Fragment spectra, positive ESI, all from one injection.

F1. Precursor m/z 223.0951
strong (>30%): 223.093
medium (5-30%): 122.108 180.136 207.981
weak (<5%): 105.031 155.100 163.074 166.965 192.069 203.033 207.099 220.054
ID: Ion formula probably C10H16NaO4+. A better scan would help confirm this. RT = 124 s

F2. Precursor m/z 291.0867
strong (>30%): 123.043 [C7H7O2+ (C8H8O4 lost)] 139.037 [C7H7O3+ (C8H8O3 lost)]
medium (5-30%): 95.047 [C6H7O+ (C9H8O5 lost)] 111.039 120.080 124.043 139.013 140.040 143.051 147.040 161.059 [C10H9O2+ (C5H6O4 lost)] 163.038 [C9H7O3+ (C6H8O3 lost)] 165.059 169.047 [C8H9O4+ (C7H6O2 lost)] 179.066 181.054 203.085 207.064 [C11H11O4+ (C4H4O2 lost)] 229.077 230.031 249.071 249.978 273.136 275.099 276.127 279.058
weak (<5%): 190.039 190.098
ID: C15H15O6+; most likely C15H14O6 as [M+H]+. No structure assigned. A better scan would help confirm this. RT = 126 s.
Candidates for C15H14O6 [M+H]+, with the chance of each: 24% epicatechin, Oc1cc(O)c2c(c1)OC(c1ccc(O)c(O)c1)C(O)C2; 3% 3`,4,4`,5,7-Pentahydroxyflavan, Oc1cc(O)c2c(c1)OC(c1ccc(O)c(O)c1)CC2O; 73% none of these

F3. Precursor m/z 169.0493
strong (>30%): 141.054 [C7H9O3+ (CO lost)] 169.051 [C8H9O4+ precursor]
medium (5-30%): 109.027 [C6H5O2+ (C2H4O2 lost)] 126.030
weak (<5%): 109.063 111.002 150.095 151.034 151.077
ID: Likely 2,6-Dimethoxyquinone, COC1=CC(=O)C=C(OC)C1=O (C8H8O4, [M+H]+). Class: Organooxygen compounds. RT = 129 s.
Candidates for C8H8O4 [M+H]+, with the chance of each: 73% 2,6-Dimethoxyquinone, COC1=CC(=O)C=C(OC)C1=O; 8% 2,5-Dimethoxy-1,4-benzoquinone, COC1=CC(=O)C(OC)=CC1=O; 3% 3,5-dimethoxycyclohexa-3,5-diene-1,2-dione, COC1=CC(=O)C(=O)C(OC)=C1; 3% 4,5-dimethoxycyclohexa-3,5-diene-1,2-dione, COC1=CC(=O)C(=O)C=C1OC; 13% none of these

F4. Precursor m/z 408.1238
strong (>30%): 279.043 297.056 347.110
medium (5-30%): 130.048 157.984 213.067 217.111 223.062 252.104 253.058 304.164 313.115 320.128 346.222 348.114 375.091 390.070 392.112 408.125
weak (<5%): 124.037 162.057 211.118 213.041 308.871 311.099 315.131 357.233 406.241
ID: Tentative formulas, best first: C18H22N3O6S+ (score 0.14, explains 81%). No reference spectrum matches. RT = 130 s

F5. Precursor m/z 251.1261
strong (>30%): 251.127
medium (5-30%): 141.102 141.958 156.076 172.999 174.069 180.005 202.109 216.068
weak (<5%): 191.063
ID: Ion formula probably C12H20NaO4+. This ion alone may not settle the call. RT = 136 s

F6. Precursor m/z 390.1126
strong (>30%): 113.034 [C4H5N2O2+] 140.069 [C7H10NO2+] 184.043 [C8H10NO2S+] 207.077 [C10H11N2O3+ (C8H9NO2S lost)]
medium (5-30%): 85.034 121.085 [C5H13O3+] 124.078 135.181 166.032 [C8H8NOS+] 185.050 186.039 [C7H8NO5+] 190.046 [C5H8N3O5+] 208.072 277.169 348.134 356.128 390.112 [C18H20N3O5S+ precursor]
weak (<5%): 86.095 [C5H12N+] 157.033 208.094 229.082 [C9H13N2O5+ (C9H7NS lost)] 319.049 357.118 367.093 371.148 385.827
ID: Likely cefprozil, CC=CC1=C(C(=O)O)N2C(=O)C(NC(=O)C(N)c3ccc(O)cc3)C2SC1 or a close isomer (C18H19N3O5S, [M+H]+). RT = 138 s.
Candidates for C18H19N3O5S [M+H]+, with the chance of each: 75% cefprozil, CC=CC1=C(C(=O)O)N2C(=O)C(NC(=O)C(N)c3ccc(O)cc3)C2SC1; 25% none of these

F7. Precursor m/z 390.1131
strong (>30%): 113.031 140.068 184.043 [C8H10NO2S+]
medium (5-30%): 86.095 [C5H12N+] 112.068 114.030 [C3H4N3O2+] 166.035 169.096 [C8H13N2O2+] 182.063 [C9H12NOS+] 185.045 186.055 187.055 207.079 208.075 233.057 245.033 251.051 [C16H11OS+ (C2H9N3O4 lost)] 284.099 [C15H14N3O3+ (C3H6O2S lost)] 328.132 328.197 330.068 337.067 345.188 354.214 356.131 370.928 380.739 390.117
ID: Tentatively cefprozil, CC=CC1=C(C(=O)O)N2C(=O)C(NC(=O)C(N)c3ccc(O)cc3)C2SC1 or a related isomer (C18H19N3O5S, [M+H]+). Class: Lactams. RT = 139 s.
Candidates for C18H19N3O5S [M+H]+, with the chance of each: 58% cefprozil, CC=CC1=C(C(=O)O)N2C(=O)C(NC(=O)C(N)c3ccc(O)cc3)C2SC1; 12% C=CCC1=C(C(=O)O)N2C(=O)C(NC(=O)C(N)c3ccc(O)cc3)C2SC1; 7% CC=CC1=CSC2C(NC(=O)C(N)c3ccc(O)cc3)C(=O)N2C1C(=O)O; 4% CC=CC1=C(C(=O)O)N2C(=O)C(NC(=O)C(N)c3cccc(O)c3)C2SC1; 19% none of these

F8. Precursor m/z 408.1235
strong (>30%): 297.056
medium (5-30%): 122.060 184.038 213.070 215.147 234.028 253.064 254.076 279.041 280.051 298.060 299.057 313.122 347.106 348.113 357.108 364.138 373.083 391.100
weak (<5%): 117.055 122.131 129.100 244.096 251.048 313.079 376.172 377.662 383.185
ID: Tentative formulas, best first: C15H26N3O6S2+ (score 0.10, explains 95%); C21H23NNaO4S+ (score 0.09, explains 96%). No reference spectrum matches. RT = 141 s

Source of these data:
Species: Homo sapiens
MS platform: maXis
This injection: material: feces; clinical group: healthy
Project: DrugMetabolism
Accession: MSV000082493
